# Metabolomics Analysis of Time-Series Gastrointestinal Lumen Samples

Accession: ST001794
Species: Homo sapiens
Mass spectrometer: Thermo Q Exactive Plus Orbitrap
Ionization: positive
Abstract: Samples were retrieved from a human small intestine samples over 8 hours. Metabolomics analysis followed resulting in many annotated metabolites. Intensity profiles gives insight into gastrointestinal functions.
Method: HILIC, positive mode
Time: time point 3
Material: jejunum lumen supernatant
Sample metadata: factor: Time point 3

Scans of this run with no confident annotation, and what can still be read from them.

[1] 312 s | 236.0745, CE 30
strong (>30%): 219.049 [C12H11O2S+ (NH3 lost)]
medium (5-30%): 141.001 [C6H5O2S+ (C6H9N lost)]
weak (<5%): 141.944
Interpretation: Best ion formula, uncertain: C12H14NO2S+.

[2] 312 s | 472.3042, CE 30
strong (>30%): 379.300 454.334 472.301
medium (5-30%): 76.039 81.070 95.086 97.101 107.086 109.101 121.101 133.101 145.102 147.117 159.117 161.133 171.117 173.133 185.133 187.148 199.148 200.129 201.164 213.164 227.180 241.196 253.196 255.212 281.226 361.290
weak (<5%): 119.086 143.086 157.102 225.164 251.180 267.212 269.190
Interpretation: Low-mass fragments fit 173.133 C13H17+, 171.117 C13H15+, 161.133 C12H17+, 159.117 C12H15+, 147.117 C11H15+, 145.102 C11H13+, 133.101 C10H13+, 121.101 C9H13+, 109.101 C8H13+, 107.086 C8H11+, 97.101 C7H13+, 95.086 C7H11+, 81.070 C6H9+, 76.039 C2H6NO2+. The spectrum may be mixed.

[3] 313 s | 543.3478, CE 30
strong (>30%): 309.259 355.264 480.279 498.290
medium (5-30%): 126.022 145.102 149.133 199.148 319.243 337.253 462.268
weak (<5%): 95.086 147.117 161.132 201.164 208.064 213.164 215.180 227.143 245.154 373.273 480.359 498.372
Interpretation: Precursor loses C2H7N to 498.290. Low-mass fragments fit 149.133 C11H17+, 145.102 C11H13+.

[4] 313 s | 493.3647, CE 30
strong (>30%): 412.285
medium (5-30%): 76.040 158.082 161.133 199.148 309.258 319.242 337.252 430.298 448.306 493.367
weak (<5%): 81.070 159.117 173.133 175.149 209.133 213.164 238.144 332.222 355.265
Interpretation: Ranked ion formulas (unconfirmed): C28H49N2O5+ (72% of fragment height). Assuming C28H49N2O5+: fragments: 448.306 C26H42NO5+, 412.285 C26H38NO3+, 332.222 C20H30NO3+, 213.164 C16H21+, 199.148 C15H19+, 161.133 C12H17+, 159.117 C12H15+, 158.082 C7H12NO3+, 76.040 C2H6NO2+.

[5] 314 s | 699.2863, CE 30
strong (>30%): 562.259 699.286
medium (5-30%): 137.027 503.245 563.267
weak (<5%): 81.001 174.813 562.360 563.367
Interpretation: Ranked ion formulas (unconfirmed): C38H43N4O7S+ (84% of fragment height).

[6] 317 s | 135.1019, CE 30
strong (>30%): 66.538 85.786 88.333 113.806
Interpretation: Ion formula C6H15O3+; adduct and structure open. This scan alone may not settle the call. Much of the strong signal is not assigned to this ion.

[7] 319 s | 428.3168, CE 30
strong (>30%): 76.040 [C2H6NO2+] 189.164 [C14H21+] 215.181 [C16H23+] 353.285 [C25H37O+ (C2H5NO2 lost)] 428.315 [precursor]
medium (5-30%): 81.070 [C6H9+] 85.029 [C4H5O2+] 95.086 [C7H11+] 97.102 [C7H13+] 107.085 [C8H11+] 109.101 [C8H13+] 119.086 [C9H11+] 121.101 [C9H13+] 123.117 [C9H15+] 133.102 [C10H13+] 135.117 [C10H15+] 145.102 [C11H13+] 147.117 [C11H15+] 149.133 [C11H17+] 158.081 [C7H12NO3+] 159.117 [C12H15+] 161.132 [C12H17+] 163.112 [C11H15O+] 163.149 [C12H19+] 173.133 [C13H17+] 175.148 [C13H19+] 177.127 [C12H17O+] 199.148 [C15H19+] 203.180 [C15H23+] 212.129 [C11H18NO3+] 227.180 [C17H23+] 229.195 [C17H25+] 257.191 [C18H25O+] 271.206 [C19H27O+] 335.274 [C25H35+ (C2H7NO3 lost)] 346.236
Interpretation: C27H42NO3+; most likely C27H45NO5 as [M+H-2H2O]+. No structure assigned. Class: Steroids and steroid derivatives.
Chance of each structure for C27H45NO5 [M+H-2H2O]+: 0.10 CC(CCC(=O)NCC(=O)O)C1CCC2C3C(O)C(C)C4CC(O)CCC4(C)C3CCC12C; 0.03 CC(CCC(=O)NCC(=O)O)C1CCC2C3C(CCC12C)C1(C)CCC(O)CC1CC3(C)O (in silico); 0.87 other

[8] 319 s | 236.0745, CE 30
strong (>30%): 196.835 219.049 [C12H11O2S+ (NH3 lost)]
medium (5-30%): 68.891 141.001 [C6H5O2S+ (*S(=O)(=O)c1ccccc1)]
Interpretation: Likely Diphenylsulfone, O=S(=O)(c1ccccc1)c1ccccc1 (C12H10O2S, [M+NH4]+). Class: Benzene and substituted derivatives. This scan alone may not settle the call.
Chance of each structure for C12H10O2S [M+NH4]+: 0.89 Diphenylsulfone, O=S(=O)(c1ccccc1)c1ccccc1; 0.11 other

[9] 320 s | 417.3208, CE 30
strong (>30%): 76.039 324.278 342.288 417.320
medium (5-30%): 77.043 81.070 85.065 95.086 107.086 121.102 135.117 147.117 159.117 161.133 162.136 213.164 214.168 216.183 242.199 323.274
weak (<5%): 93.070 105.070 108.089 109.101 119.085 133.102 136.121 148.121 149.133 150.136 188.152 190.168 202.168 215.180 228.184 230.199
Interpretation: Likely Glycolithocholic acid, CC(CCC(=O)NCC(=O)O)C1CCC2C3CCC4CC(O)CCC4(C)C3CCC12C (C26H43NO4, [M+H-H2O]+). Class: Steroids and steroid derivatives. The selected precursor is its M+1 isotope peak.

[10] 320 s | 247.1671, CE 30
strong (>30%): 86.097 [C5H12N+] 124.087 [C6H10N3+]
medium (5-30%): 134.081 247.168 [precursor]
weak (<5%): 116.070 148.087
Interpretation: Ion formula C12H19N6+; adduct and structure open. This scan alone may not settle the call.

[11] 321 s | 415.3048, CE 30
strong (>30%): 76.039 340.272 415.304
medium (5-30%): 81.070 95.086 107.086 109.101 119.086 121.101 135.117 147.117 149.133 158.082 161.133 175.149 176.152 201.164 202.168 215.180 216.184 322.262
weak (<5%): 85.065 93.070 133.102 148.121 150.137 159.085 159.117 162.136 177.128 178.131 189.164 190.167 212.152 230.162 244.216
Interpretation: Precursor loses C2H5NO2 to 340.272. Low-mass fragments fit 161.133 C12H17+, 159.117 C12H15+, 158.082 C7H12NO3+, 149.133 C11H17+, 147.117 C11H15+, 135.117 C10H15+, 133.102 C10H13+, 121.101 C9H13+, 119.086 C9H11+, 109.101 C8H13+, 107.086 C8H11+, 95.086 C7H11+, 93.070 C7H9+, 85.065 C5H9O+, 81.070 C6H9+, 76.039 C2H6NO2+.

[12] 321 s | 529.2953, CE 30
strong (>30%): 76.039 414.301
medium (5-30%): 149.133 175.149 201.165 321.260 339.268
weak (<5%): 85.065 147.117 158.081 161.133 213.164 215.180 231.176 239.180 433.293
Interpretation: C26H45N2O7S+; most likely C26H41NO7S as [M+NH4]+. No structure assigned.

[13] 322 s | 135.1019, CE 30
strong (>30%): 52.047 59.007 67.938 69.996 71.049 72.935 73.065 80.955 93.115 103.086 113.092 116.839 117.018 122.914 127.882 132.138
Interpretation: Ion formula C6H15O3+; adduct and structure open. This scan alone may not settle the call. Much of the strong signal is not assigned to this ion.

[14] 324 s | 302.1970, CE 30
strong (>30%): 102.092 [C5H12NO+] 302.197 [precursor]
medium (5-30%): 62.060 [C2H8NO+] 123.117 [C9H15+]
weak (<5%): 81.070 [C6H9+] 128.107 256.116
Interpretation: [M+H]+ of C15H27NO5; best candidate, uncertain: CC1(C)CC(OC(=O)CCC(=O)O)CC(C)(C)N1CCO.
Chance of each structure for C15H27NO5 [M+H]+: 0.65 CC1(C)CC(OC(=O)CCC(=O)O)CC(C)(C)N1CCO; 0.05 CC1(C)CC(O)CC(C)(C)N1CCOC(=O)CCC(=O)O; 0.04 CCON1C(C)(C)CC(OC(=O)CCC(=O)O)CC1(C)C; 0.03 CC(O)N1C(C)(C)CC(OC(=O)CCC(=O)O)CC1(C)C; 0.23 other

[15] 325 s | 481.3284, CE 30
strong (>30%): 335.238 [C24H31O+] 410.269 [C26H36NO3+ (H9NO3 lost)] 428.281 [C26H38NO4+ (2 H2O + NH3 lost)]
medium (5-30%): 76.040 [C2H6NO2+] 158.082 [C7H12NO3+] 209.133 [C16H17+] 227.143 [C16H19O+] 235.148 253.159 [C18H21O+] 317.227 [C24H29+] 328.193 353.250 414.302 446.292 [C26H40NO5+ (H2O + NH3 lost)] 464.302 [C26H42NO6+ (NH3 lost)]
weak (<5%): 183.117 199.149 211.150 225.126 229.159 249.166 283.206 321.264 338.262 339.268
Interpretation: [M+NH4]+ of C26H41NO6; best candidate, uncertain: 7-oxo-glycodeoxycholate, CC(CCC(=O)NCC(=O)O)C1CCC2C3C(=O)CC4CC(O)CCC4(C)C3CC(O)C12C. Class: Steroids and steroid derivatives.
Chance of each structure for C26H41NO6 [M+NH4]+: 0.60 7-oxo-glycodeoxycholate, CC(CCC(=O)NCC(=O)O)C1CCC2C3C(=O)CC4CC(O)CCC4(C)C3CC(O)C12C; 0.40 other

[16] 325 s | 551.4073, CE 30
strong (>30%): 377.285 452.317 [C29H42NO3+ (C2H13NO3 lost)] 470.328 [C29H44NO4+ (C2H11NO2 lost)]
medium (5-30%): 145.102 [C11H13+] 159.117 [C12H15+] 184.074 213.164 [C16H21+] 251.181 253.197 267.212 [C20H27+] 279.213 321.259 349.290 359.273 395.297 488.338 [C29H46NO5+ (C2H9NO lost)] 506.349 [C29H48NO6+ (C2H7N lost)]
weak (<5%): 107.086 109.102 [C8H13+] 121.101 133.101 157.102 161.134 [C12H17+] 225.165 227.180 [C17H23+] 239.180 [C18H23+] 267.180 295.244 367.299
Interpretation: C31H55N2O6+; most likely C31H51NO6 as [M+NH4]+. No structure assigned.
